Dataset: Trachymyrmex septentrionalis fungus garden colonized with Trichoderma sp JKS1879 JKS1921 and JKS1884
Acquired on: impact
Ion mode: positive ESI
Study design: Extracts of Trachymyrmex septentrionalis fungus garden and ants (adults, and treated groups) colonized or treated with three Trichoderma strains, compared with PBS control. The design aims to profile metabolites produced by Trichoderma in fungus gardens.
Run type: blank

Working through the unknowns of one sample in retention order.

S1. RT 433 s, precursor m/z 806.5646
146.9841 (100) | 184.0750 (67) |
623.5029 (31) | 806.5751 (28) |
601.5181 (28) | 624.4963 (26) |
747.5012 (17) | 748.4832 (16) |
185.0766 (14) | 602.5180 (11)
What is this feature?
Peaks explained: 747.5012 C43H72O8P+, 184.0750 C5H15NO4P+, 146.9841 C4H4O4P+. Likely the lipid PC 38:6 (C46H80NO8P, [M+H]+).

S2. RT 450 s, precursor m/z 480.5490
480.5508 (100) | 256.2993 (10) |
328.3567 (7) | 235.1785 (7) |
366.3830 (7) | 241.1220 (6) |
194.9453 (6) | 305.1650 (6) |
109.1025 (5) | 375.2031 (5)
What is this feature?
Ion formula probably C33H70N+.

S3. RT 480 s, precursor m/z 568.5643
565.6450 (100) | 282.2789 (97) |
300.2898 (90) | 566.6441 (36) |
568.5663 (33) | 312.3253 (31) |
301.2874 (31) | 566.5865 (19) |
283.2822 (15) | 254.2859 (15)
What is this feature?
Ion C36H74NO3+, likely [M+H]+ of C36H73NO3; structure open.

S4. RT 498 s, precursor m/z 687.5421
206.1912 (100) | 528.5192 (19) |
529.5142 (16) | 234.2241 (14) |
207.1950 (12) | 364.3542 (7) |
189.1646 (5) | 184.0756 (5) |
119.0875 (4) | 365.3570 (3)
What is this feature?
Peaks explained: 528.5192 C36H66NO+, 206.1912 C14H24N+. Likely the lipid PE-Cer 36:2;O2 (C38H75N2O6P, [M+H]+).

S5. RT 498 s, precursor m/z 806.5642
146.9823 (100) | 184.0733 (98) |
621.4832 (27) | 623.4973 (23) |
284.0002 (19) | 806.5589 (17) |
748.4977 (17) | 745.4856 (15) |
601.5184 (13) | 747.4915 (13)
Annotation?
Ion formula probably C46H81NO8P+. Likely class: Glycerophospholipids.

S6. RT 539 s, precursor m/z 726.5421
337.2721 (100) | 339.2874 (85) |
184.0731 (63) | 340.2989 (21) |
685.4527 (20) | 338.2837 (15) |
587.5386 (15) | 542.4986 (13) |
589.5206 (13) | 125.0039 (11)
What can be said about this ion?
Main product ions: 589.5206 C38H69O4+, 542.4986 C36H64NO2+, 184.0731 C5H15NO4P+. Ion formula C41H77NO7P+; adduct and structure open.

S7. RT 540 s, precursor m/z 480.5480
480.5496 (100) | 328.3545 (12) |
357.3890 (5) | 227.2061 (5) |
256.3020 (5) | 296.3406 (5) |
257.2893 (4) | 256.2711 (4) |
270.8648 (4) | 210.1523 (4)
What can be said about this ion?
Ion formula probably C33H70N+. This scan alone may not settle the call.

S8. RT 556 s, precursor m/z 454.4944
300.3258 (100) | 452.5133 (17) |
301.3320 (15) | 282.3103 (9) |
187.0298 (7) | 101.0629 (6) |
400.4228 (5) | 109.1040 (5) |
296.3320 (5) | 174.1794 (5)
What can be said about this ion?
Ion formula probably C30H64NO+.

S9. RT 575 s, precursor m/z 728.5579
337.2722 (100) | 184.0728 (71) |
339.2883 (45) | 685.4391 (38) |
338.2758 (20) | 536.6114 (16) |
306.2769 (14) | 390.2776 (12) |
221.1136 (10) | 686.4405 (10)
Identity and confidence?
Ion formula C41H79NO7P+; adduct and structure open.

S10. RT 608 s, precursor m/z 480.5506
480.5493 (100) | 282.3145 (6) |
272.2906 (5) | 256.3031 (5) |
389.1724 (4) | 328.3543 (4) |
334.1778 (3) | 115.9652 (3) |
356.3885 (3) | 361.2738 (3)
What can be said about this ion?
Ion formula probably C33H70N+.

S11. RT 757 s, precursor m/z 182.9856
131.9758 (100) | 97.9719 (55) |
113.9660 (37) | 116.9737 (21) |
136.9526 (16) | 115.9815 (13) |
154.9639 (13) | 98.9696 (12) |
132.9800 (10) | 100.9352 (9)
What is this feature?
Likely inorganic or metal-containing ion.
